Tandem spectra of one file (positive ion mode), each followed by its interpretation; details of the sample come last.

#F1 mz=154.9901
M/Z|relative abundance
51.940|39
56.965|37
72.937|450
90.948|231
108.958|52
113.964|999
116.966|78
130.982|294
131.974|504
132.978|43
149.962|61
Reads as inorganic or metal-containing ion. (p = 0.80). It comes off at 0.5 min.

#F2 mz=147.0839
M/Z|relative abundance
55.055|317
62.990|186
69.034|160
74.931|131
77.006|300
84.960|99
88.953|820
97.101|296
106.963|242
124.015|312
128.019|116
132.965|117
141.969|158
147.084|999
Fragment formulas: 97.101 C7H13+, 77.006 C2H5OS+, 62.990 CH3OS+, 55.055 C4H7+. Likely formula C7H14OS ([M+H]+, ion C7H15OS+). It comes off at 0.5 min.

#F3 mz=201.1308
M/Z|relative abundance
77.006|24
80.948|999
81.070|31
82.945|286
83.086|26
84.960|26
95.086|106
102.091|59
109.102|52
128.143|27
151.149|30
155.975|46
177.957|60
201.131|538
Ion formula C11H21OS+; adduct and structure open. This scan alone may not settle the call. Much of the strong signal is not assigned to this ion. It comes off at 0.5 min.

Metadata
Source given for the study: environmental samples
MS platform: Q Exactive
Preparation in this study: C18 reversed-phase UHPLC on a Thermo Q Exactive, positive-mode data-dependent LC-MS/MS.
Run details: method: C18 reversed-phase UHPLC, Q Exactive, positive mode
Dataset: EMP 500 Metabolomics
